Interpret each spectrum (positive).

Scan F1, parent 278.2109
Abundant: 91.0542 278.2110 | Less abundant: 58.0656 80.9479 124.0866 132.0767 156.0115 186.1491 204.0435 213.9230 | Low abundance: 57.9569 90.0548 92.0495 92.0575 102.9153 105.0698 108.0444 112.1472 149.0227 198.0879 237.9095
Fragments with one fitting formula: 108.0444 C6H6NO+, 91.0542 C7H7+, 90.0548 C3H8NO2+, 58.0656 C3H8N+. Possible markers: 91.0542 (benzyl or tropylium). Formula: undetermined. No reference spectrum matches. RT 3.1 min.

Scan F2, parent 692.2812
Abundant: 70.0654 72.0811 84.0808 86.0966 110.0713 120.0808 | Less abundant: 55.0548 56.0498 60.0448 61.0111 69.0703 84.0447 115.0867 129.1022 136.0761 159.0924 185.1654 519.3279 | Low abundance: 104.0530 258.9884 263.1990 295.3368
Fragments with one fitting formula: 136.0761 C8H10NO+, 129.1022 C6H13N2O+, 120.0808 C8H10N+, 115.0867 C5H11N2O+, 110.0713 C5H8N3+, 86.0966 C5H12N+, 84.0808 C5H10N+, 84.0447 C4H6NO+, 72.0811 C4H10N+, 70.0654 C4H8N+, 69.0703 C5H9+, 60.0448 C2H6NO+, 56.0498 C3H6N+, 55.0548 C4H7+. Possible markers: 136.0761 (tyrosine immonium), 120.0808 (phenylalanine immonium), 110.0713 (histidine immonium). Candidate ion formulas, none certain: C36H42N3O11+ (score 0.14, explains 91%). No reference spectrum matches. RT 4.7 min.

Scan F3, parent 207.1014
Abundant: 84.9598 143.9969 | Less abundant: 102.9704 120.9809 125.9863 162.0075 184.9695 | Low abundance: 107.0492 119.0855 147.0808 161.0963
Reads as calcium adduct ion (CaC6H19N2O3+). Estimated probability 0.75. RT 3.2 min.

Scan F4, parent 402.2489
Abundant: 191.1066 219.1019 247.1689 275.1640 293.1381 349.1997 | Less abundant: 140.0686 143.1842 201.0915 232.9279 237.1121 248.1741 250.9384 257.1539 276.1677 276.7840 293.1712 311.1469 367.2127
Neutral losses: H2O + NH3 to 367.2127. Candidate ion formulas, none certain: C20H36NO7+ (score 0.59, explains 52%). Under C20H36NO7+: fragment formulas: 367.2127 C20H31O6+, 349.1997 C20H29O5+, 275.1640 C17H23O3+, 257.1539 C17H21O2+, 219.1019 C13H15O3+, 201.0915 C13H13O2+, 191.1066 C12H15O2+. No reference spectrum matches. RT 4.6 min.

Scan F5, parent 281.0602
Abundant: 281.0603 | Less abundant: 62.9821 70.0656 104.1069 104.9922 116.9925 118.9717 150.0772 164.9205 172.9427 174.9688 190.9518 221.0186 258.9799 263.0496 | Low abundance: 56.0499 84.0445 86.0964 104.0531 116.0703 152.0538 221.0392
Neutral losses: H2O to 263.0496, C2H4O2 to 221.0392. Fragments with one fitting formula: 116.0703 C5H10NO2+, 84.0445 C4H6NO+, 70.0656 C4H8N+, 56.0499 C3H6N+. Possible markers: 84.0445 (glutamate or glutamine fragment), 70.0656 (proline immonium). Formula: undetermined. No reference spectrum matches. RT 0.5 min.

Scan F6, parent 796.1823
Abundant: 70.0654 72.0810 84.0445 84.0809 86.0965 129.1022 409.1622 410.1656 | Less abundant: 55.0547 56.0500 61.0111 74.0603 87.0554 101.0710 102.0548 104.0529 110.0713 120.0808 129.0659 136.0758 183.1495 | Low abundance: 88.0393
Fragments with one fitting formula: 136.0758 C8H10NO+, 129.1022 C6H13N2O+, 129.0659 C5H9N2O2+, 120.0808 C8H10N+, 110.0713 C5H8N3+, 102.0548 C4H8NO2+, 101.0710 C4H9N2O+, 87.0554 C3H7N2O+, 86.0965 C5H12N+, 84.0809 C5H10N+, 84.0445 C4H6NO+, 74.0603 C3H8NO+, 72.0810 C4H10N+, 70.0654 C4H8N+, 56.0500 C3H6N+, 55.0547 C4H7+. Possible markers: 120.0808 (phenylalanine immonium), 110.0713 (histidine immonium), 86.0965 (leucine or isoleucine immonium). Formula: undetermined. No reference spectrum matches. RT 5.3 min.

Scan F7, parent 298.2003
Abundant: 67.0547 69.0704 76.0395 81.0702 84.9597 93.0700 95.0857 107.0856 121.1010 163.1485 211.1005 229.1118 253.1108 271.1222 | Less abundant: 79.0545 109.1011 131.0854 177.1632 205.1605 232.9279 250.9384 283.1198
Fragments with one fitting formula: 163.1485 C12H19+, 121.1010 C9H13+, 109.1011 C8H13+, 107.0856 C8H11+, 95.0857 C7H11+, 93.0700 C7H9+, 81.0702 C6H9+, 79.0545 C6H7+, 76.0395 C2H6NO2+, 69.0704 C5H9+, 67.0547 C5H7+. Formula: undetermined. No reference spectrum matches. RT 5.1 min.

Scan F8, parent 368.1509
Abundant: 140.0682 [C5H11NNaO2+] 148.0041 [C2H7NNaO3S+] | Less abundant: 123.0402 159.1600 179.1428 [C12H19O+] 298.9367 303.9246 368.1518 [C16H27NNaO5S+ precursor] | Low abundance: 75.8718
Tentative composition C16H27NNaO5S+. This ion alone may not settle the call. Estimated probability 0.71. RT 4.7 min.

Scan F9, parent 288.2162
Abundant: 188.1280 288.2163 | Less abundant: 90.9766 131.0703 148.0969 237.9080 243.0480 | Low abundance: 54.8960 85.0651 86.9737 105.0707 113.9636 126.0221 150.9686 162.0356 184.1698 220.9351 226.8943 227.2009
Fragments with one fitting formula: 148.0969 C6H14NO3+, 131.0703 C6H11O3+. Formula: undetermined. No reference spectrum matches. RT 0.6 min.

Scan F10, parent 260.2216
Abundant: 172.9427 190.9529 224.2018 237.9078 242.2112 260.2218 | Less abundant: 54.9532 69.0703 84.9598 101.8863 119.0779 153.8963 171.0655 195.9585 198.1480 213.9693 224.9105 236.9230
Composition C14H30NO3+; not identified further. RT 3.6 min.

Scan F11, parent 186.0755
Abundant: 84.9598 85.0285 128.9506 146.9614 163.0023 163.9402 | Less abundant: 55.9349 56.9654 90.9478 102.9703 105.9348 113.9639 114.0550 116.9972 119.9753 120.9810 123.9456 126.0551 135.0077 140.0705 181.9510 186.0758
Composition C8H12NO4+; not identified further. This scan alone may not settle the call. Much of the strong signal is not assigned to this ion. RT 0.5 min.

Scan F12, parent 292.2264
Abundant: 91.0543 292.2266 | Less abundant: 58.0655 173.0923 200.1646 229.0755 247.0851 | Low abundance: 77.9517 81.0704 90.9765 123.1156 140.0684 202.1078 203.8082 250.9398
Candidate ion formulas, none certain: C18H30NO2+ (score 0.63, explains 49%). The first would be C18H29NO2 as [M+H]+. Under C18H30NO2+: main product ions: 200.1646 C11H22NO2+, 91.0543 C7H7+, 58.0655 C3H8N+. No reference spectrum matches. RT 3.5 min.

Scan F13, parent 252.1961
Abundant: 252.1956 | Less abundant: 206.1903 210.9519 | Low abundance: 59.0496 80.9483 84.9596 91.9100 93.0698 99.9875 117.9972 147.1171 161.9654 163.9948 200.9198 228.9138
Composition C15H26NO2+; not identified further. RT 3.3 min.

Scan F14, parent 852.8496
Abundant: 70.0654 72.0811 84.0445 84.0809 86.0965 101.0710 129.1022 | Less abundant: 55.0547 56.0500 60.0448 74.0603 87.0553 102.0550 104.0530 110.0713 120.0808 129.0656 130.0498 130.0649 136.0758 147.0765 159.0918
Fragments with one fitting formula: 159.0918 C10H11N2+, 147.0765 C5H11N2O3+, 136.0758 C8H10NO+, 130.0649 C9H8N+, 130.0498 C5H8NO3+, 129.1022 C6H13N2O+, 129.0656 C5H9N2O2+, 120.0808 C8H10N+, 110.0713 C5H8N3+, 102.0550 C4H8NO2+, 101.0710 C4H9N2O+, 87.0553 C3H7N2O+, 86.0965 C5H12N+, 84.0809 C5H10N+, 84.0445 C4H6NO+, 74.0603 C3H8NO+, 72.0811 C4H10N+, 70.0654 C4H8N+, 60.0448 C2H6NO+, 56.0500 C3H6N+, 55.0547 C4H7+. Possible markers: 120.0808 (phenylalanine immonium), 110.0713 (histidine immonium), 86.0965 (leucine or isoleucine immonium). Formula: undetermined. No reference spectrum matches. RT 5.3 min.

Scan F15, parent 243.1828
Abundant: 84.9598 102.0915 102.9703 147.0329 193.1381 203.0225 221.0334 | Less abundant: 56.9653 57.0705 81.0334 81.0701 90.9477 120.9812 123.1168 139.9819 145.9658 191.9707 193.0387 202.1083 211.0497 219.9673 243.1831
Fragments with one fitting formula: 123.1168 C9H15+, 102.0915 C5H12NO+, 81.0701 C6H9+, 57.0705 C4H9+. Formula: undetermined. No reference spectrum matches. RT 0.7 min.

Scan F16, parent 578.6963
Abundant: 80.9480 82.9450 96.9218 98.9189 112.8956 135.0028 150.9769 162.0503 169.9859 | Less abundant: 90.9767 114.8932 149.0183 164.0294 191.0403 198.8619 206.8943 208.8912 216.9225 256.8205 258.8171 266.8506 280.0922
Reads as inorganic or metal-containing ion. Estimated probability 0.80. RT 0.3 min.

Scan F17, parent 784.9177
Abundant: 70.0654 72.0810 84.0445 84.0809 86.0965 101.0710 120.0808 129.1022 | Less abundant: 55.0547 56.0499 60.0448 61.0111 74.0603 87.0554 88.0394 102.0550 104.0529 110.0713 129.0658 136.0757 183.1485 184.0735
Fragments with one fitting formula: 136.0757 C8H10NO+, 129.1022 C6H13N2O+, 129.0658 C5H9N2O2+, 120.0808 C8H10N+, 110.0713 C5H8N3+, 102.0550 C4H8NO2+, 101.0710 C4H9N2O+, 88.0394 C3H6NO2+, 87.0554 C3H7N2O+, 86.0965 C5H12N+, 84.0809 C5H10N+, 84.0445 C4H6NO+, 74.0603 C3H8NO+, 72.0810 C4H10N+, 70.0654 C4H8N+, 60.0448 C2H6NO+, 56.0499 C3H6N+, 55.0547 C4H7+. Possible markers: 120.0808 (phenylalanine immonium), 110.0713 (histidine immonium), 84.0809 (lysine or pipecolate immonium). Formula: undetermined. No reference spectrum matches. RT 5.3 min.

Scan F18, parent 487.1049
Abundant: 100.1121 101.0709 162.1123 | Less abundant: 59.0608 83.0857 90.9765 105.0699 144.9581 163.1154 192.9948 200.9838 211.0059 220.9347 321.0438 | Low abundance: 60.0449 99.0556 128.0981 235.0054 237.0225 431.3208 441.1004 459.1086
Candidate ion formulas, none certain: C16H27N2O11S2+ (score 0.57, explains 83%). The first would be C16H26N2O11S2 as [M+H]+. Under C16H27N2O11S2+: main product ions: 459.1086 C15H27N2O10S2+, 441.1004 C15H25N2O9S2+, 321.0438 C15H13O6S+, 237.0225 C11H9O4S+, 211.0059 C9H7O4S+, 192.9948 C9H5O3S+, 162.1123 C7H16NO3+, 144.9581 C4HO4S+, 105.0699 C8H9+, 101.0709 C4H9N2O+, 100.1121 C6H14N+, 99.0556 C4H7N2O+, 83.0857 C6H11+, 59.0608 C2H7N2+. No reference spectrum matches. RT 5.1 min.

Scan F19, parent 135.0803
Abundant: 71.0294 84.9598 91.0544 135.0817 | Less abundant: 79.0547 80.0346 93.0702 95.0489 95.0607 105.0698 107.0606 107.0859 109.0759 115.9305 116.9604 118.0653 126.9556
Composition C9H11O+; not identified further. Possibly formed in the source. RT 4.6 min.

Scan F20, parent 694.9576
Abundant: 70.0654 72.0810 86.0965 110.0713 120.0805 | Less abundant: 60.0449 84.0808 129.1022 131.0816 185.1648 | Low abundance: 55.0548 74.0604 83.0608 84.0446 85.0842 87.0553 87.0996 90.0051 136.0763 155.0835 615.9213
Fragments with one fitting formula: 131.0816 C5H11N2O2+, 129.1022 C6H13N2O+, 120.0805 C8H10N+, 110.0713 C5H8N3+, 86.0965 C5H12N+, 84.0808 C5H10N+, 72.0810 C4H10N+, 70.0654 C4H8N+, 60.0449 C2H6NO+. Possible markers: 120.0805 (phenylalanine immonium), 110.0713 (histidine immonium), 86.0965 (leucine or isoleucine immonium). Formula: undetermined. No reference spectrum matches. RT 4.5 min.

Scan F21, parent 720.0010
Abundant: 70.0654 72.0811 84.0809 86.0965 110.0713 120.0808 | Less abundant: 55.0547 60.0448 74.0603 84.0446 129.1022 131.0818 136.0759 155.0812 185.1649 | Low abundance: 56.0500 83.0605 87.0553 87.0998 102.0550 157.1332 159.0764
Fragments with one fitting formula: 155.0812 C7H11N2O2+, 136.0759 C8H10NO+, 131.0818 C5H11N2O2+, 129.1022 C6H13N2O+, 120.0808 C8H10N+, 110.0713 C5H8N3+, 86.0965 C5H12N+, 84.0809 C5H10N+, 84.0446 C4H6NO+, 74.0603 C3H8NO+, 72.0811 C4H10N+, 70.0654 C4H8N+, 60.0448 C2H6NO+, 55.0547 C4H7+. Possible markers: 120.0808 (phenylalanine immonium), 110.0713 (histidine immonium), 86.0965 (leucine or isoleucine immonium). Formula: undetermined. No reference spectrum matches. RT 4.5 min.

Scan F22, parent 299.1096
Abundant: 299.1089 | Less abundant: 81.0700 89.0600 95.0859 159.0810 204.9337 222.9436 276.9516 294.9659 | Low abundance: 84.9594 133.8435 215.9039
Fragments with one fitting formula: 95.0859 C7H11+, 89.0600 C4H9O2+, 81.0700 C6H9+. Possible markers: 89.0600 (polyethylene glycol unit). Formula: undetermined. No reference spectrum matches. RT 3.1 min.
